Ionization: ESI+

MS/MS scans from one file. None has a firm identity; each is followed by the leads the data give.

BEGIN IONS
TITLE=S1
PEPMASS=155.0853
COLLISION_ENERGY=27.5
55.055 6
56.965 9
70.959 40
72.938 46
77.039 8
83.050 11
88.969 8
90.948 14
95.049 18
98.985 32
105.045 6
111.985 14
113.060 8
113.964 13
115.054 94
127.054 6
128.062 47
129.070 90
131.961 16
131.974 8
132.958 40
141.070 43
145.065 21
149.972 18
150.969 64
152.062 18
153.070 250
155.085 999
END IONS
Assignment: Best ion formula, uncertain: C12H11+. This spectrum alone may not be enough to confirm it.

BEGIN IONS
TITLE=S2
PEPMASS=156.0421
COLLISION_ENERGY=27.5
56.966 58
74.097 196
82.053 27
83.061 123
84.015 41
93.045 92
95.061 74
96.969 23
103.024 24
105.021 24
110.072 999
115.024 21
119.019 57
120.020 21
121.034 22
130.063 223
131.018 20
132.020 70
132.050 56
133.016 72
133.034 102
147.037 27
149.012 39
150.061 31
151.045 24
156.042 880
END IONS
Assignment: Small ions: 93.045 C5H5N2+. No formula scored well. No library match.

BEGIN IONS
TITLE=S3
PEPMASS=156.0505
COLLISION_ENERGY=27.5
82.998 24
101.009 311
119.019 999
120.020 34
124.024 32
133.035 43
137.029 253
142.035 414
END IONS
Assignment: Probably not a sample metabolite as such: magnesium adduct ion, MgC5H10NO3+. Estimated probability 0.52.

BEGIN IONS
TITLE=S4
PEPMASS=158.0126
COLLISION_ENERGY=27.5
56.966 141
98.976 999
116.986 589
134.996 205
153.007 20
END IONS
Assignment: Probably not a sample metabolite as such: calcium adduct ion, CaC4H8NO3+. Estimated probability 0.91.

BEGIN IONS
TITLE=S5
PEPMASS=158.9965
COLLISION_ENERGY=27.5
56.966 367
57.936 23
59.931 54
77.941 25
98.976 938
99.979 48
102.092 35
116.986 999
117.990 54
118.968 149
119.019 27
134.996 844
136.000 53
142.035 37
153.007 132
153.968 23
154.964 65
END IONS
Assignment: Probably not a sample metabolite as such: calcium adduct ion, CaC4H7O4+. Estimated probability 0.75.

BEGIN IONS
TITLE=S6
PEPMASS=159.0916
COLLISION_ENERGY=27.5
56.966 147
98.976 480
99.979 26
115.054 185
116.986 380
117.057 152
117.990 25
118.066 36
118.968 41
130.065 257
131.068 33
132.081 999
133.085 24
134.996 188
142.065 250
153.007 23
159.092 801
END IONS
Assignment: Best ion formula, uncertain: C10H11N2+. Estimated probability 0.68.
Annotated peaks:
- m/z 159.092 C10H11N2+ (precursor)
- m/z 142.065 C10H8N+
- m/z 132.081 C9H10N+
- m/z 130.065 C9H8N+
- m/z 117.057 C8H7N+•
- m/z 115.054 C9H7+
Structure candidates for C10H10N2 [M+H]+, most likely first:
- 1,2,3,4-tetrahydropyrrolo[2,3-b]indole, c1ccc2c3c([nH]c2c1)NCC3 (0.09)
- 2-(1H-indol-3-yl)ethanimine, N=CCc1c[nH]c2ccccc12 (0.05)
- not listed (0.86)

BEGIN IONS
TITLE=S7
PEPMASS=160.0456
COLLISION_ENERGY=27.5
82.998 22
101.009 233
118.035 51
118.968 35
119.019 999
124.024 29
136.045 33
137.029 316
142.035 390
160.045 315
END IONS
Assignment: Probably not a sample metabolite as such: magnesium adduct ion, MgC4H10NO4+. Estimated probability 0.59.

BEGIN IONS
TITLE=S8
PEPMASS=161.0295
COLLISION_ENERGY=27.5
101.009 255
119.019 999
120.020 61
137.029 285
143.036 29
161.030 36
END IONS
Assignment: Probably not a sample metabolite as such: magnesium adduct ion, MgC4H9O5+. Estimated probability 0.83.

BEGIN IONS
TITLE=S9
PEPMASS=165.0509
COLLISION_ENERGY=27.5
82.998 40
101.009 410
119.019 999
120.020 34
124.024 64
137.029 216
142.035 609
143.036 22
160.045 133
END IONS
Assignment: Probably not a sample metabolite as such: magnesium adduct ion, MgC6H9N2O2+. Estimated probability 0.76.

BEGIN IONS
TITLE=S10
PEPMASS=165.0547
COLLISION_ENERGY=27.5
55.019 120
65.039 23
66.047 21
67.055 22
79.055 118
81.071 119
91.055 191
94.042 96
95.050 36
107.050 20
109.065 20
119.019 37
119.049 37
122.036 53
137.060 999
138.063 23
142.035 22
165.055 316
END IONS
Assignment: Best ion formula, uncertain: C9H9O3+. This spectrum alone may not be enough to confirm it. Estimated probability 0.82.
Annotated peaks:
- m/z 165.055 C9H9O3+ (precursor)
- m/z 137.060 C8H9O2+
- m/z 91.055 C7H7+
- m/z 81.071 C6H9+
- m/z 79.055 C6H7+
- m/z 55.019 C3H3O+

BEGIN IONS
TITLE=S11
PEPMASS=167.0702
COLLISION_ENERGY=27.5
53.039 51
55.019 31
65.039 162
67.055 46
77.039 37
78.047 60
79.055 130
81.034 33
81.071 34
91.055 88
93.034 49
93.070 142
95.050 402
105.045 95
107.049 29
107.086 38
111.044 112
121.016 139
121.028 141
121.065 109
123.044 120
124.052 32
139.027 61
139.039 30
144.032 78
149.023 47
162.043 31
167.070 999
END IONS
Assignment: Likely formula C9H10O3 ([M+H]+, ion C9H11O3+). Estimated probability 0.85.
Annotated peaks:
- m/z 167.070 C9H11O3+ (precursor)
- m/z 139.039 C7H7O3+
- m/z 123.044 C7H7O2+
- m/z 121.065 C8H9O+
- m/z 121.028 C7H5O2+
- m/z 111.044 C6H7O2+
- m/z 95.050 C6H7O+
- m/z 93.070 C7H9+
- m/z 93.034 C6H5O+
- m/z 91.055 C7H7+
- m/z 81.071 C6H9+
- m/z 81.034 C5H5O+
- m/z 79.055 C6H7+
- m/z 78.047 C6H6+•
- m/z 77.039 C6H5+
- m/z 67.055 C5H7+
- m/z 65.039 C5H5+
- m/z 55.019 C3H3O+
- m/z 53.039 C4H5+

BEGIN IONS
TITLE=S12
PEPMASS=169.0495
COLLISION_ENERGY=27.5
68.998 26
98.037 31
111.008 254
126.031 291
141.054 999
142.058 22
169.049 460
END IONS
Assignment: Tentatively 2,6-Dimethoxyquinone, COC1=CC(=O)C=C(OC)C1=O (C8H8O4, [M+H]+). Class: Organooxygen compounds. Estimated probability 0.58.
Annotated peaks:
- m/z 169.049 C8H9O4+ (precursor)
- m/z 141.054 C7H9O3+
- m/z 126.031 C6H6O3+•
- m/z 111.008 C5H3O3+
Structure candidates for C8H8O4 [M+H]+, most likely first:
- 2,6-Dimethoxyquinone, COC1=CC(=O)C=C(OC)C1=O (0.58)
- 2,5-Dimethoxy-1,4-benzoquinone, COC1=CC(=O)C(OC)=CC1=O (0.14)
- 4,5-dimethoxycyclohexa-3,5-diene-1,2-dione, COC1=CC(=O)C(=O)C=C1OC (0.05)
- 3,5-dimethoxycyclohexa-3,5-diene-1,2-dione, COC1=CC(=O)C(=O)C(OC)=C1 (0.04)
- not listed (0.19)

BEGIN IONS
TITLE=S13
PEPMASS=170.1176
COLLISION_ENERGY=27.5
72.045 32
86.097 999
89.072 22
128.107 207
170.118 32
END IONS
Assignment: Likely formula C9H15NO2 ([M+H]+, ion C9H16NO2+). Estimated probability 0.77.
Annotated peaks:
- m/z 170.118 C9H16NO2+ (precursor)
- m/z 128.107 C7H14NO+
- m/z 86.097 C5H12N+

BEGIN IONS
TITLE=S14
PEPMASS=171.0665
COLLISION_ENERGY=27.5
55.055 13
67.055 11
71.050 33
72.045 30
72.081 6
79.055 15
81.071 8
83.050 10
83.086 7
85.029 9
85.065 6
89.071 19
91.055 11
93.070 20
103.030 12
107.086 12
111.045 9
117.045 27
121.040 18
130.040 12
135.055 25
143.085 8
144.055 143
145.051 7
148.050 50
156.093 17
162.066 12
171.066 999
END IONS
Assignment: Likely formula C9H6N4 ([M+H]+, ion C9H7N4+).

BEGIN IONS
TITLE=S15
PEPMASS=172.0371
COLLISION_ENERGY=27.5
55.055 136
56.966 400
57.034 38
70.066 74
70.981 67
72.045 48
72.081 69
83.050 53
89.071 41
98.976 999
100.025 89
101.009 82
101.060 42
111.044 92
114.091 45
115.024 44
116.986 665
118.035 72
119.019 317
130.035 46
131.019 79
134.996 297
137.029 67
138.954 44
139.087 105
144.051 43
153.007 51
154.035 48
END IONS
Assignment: Small ions: 111.044 C6H7O2+. No formula scored well. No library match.
